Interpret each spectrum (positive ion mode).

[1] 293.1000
160.058 52 C6H10NO4+
177.035 6
226.914 6
247.086 12
293.098 100 precursor
Assignment: Tentatively EDTA, O=C(O)CN(CCN(CC(=O)O)CC(=O)O)CC(=O)O (C10H16N2O8, [M+H]+). Eluted at 1.0 min.
Candidates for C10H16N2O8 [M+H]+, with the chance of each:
- 0.63 EDTA, O=C(O)CN(CCN(CC(=O)O)CC(=O)O)CC(=O)O
- 0.37 none of these

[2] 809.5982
80.946 9
82.943 11
83.019 8
125.000 8 C2H6O4P+
161.124 9
184.071 100 C5H15NO4P+
279.112 9
283.243 12 C21H31+
428.186 9
440.012 12
549.296 9
574.810 9
586.039 8
603.591 8
625.520 32
682.716 9
688.248 11
718.976 8
749.507 11
750.958 11
807.123 11
809.591 21 precursor
Assignment: Likely the lipid PC 34:1;O2 (C42H82NO10P, [M+NH4]+). Eluted at 4.7 min.

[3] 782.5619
184.073 100 C5H15NO4P+
185.077 4
782.564 3 precursor
Assignment: Ion C44H81NO8P+, likely [M+H]+ of C44H80NO8P; structure open. Class: Glycerophospholipids. Eluted at 5.0 min.

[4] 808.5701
146.982 5 C4H4O4P+
184.072 100 C5H15NO4P+
185.076 4
186.075 2
263.165 2
603.529 4
604.536 3
625.522 9 C41H69O4+
626.516 4
627.530 3
749.512 14
750.510 4
806.567 3
Assignment: Tentative composition C42H83NO11P+. This scan alone may not settle the call. Eluted at 5.4 min.
Candidates, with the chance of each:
- 0.24 CCCCCCCCCCCCCCCC(=O)OCC(COP(=O)([O-])OCC[N+](C)(C)C)OC(=O)CCCCCCCC1OOC(CCCCCCCC)O1 as [M+H]+
- 0.06 CCCCCCCCCCCCCCCC(=O)OCC(COP(=O)(O)OCC[N+](C)(C)C)OC(=O)CCCCCCCC1OOOC1CCCCCCCC as [M]+
- 0.70 none of these

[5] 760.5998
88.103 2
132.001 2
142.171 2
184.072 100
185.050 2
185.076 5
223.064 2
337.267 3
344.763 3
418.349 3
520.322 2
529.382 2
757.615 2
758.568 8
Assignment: Tentatively the lipid SM 36:3;O3 (C41H79N2O7P, [M+NH4]+). This scan alone may not settle the call. Eluted at 5.9 min.

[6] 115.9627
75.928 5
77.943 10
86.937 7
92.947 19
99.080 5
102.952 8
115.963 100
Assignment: Reads as inorganic or metal-containing ion. This scan alone may not settle the call. Eluted at 7.5 min.

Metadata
Sample origin: Homo sapiens
MS platform: maXis
Project: DrugMetabolism
Accession: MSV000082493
